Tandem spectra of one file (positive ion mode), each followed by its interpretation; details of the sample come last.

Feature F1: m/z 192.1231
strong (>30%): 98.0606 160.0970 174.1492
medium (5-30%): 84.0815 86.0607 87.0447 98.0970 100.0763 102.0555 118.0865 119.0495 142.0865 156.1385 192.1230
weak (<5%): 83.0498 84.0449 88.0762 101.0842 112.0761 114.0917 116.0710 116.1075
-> Ion C8H18NO4+, likely [M+H]+ of C8H17NO4; structure open. Observed at 36 s.
Peaks:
  192.1230 C8H18NO4+ (precursor)
  160.0970 C7H14NO3+ (CH4O lost)
  142.0865 C7H12NO2+ (CH6O2 lost)
  118.0865 C5H12NO2+ (C3H6O2 lost)
  116.1075 C6H14NO+ (C2H4O3 lost)
  102.0555 C4H8NO2+ (C4H10O2 lost)
  100.0763 C5H10NO+ (C3H8O3 lost)
  98.0970 C6H12N+ (C2H6O4 lost)
  98.0606 C5H8NO+ (C3H10O3 lost)
  87.0447 C4H7O2+
  86.0607 C4H8NO+
  84.0815 C5H10N+

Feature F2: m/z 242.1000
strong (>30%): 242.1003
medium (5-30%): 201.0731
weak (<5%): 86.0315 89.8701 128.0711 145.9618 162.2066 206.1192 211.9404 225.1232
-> Tentative composition C9H17NNaO5+. This scan alone may not settle the call. Observed at 53 s.

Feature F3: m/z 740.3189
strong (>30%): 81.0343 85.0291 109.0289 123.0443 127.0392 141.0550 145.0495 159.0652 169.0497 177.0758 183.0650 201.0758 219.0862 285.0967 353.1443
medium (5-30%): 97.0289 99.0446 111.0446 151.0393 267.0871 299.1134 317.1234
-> Ion C28H54NO21+, likely [M+NH4]+ of C28H50O21; structure open. Class: Organooxygen compounds. This ion alone may not settle the call. Observed at 56 s.
Peaks:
  353.1443 C14H25O10+
  317.1234 C14H21O8+
  299.1134 C14H19O7+
  267.0871 C13H15O6+
  219.0862 C9H15O6+
  201.0758 C9H13O5+
  183.0650 C9H11O4+
  177.0758 C7H13O5+
  169.0497 C8H9O4+
  159.0652 C7H11O4+
  151.0393 C8H7O3+
  145.0495 C6H9O4+
  141.0550 C7H9O3+
  127.0392 C6H7O3+
  123.0443 C7H7O2+
  111.0446 C6H7O2+
  109.0289 C6H5O2+
  99.0446 C5H7O2+
  97.0289 C5H5O2+
  85.0291 C4H5O2+
  81.0343 C5H5O+

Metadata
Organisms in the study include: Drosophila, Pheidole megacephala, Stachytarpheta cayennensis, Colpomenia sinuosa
Instrument: Q Exactive
Preparation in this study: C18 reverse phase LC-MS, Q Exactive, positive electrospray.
Latitude and longitude as deposited: 21.62 N, 158.02 W
Material: seawater dissolved organic matter
Extract: methanol (100%)
Method: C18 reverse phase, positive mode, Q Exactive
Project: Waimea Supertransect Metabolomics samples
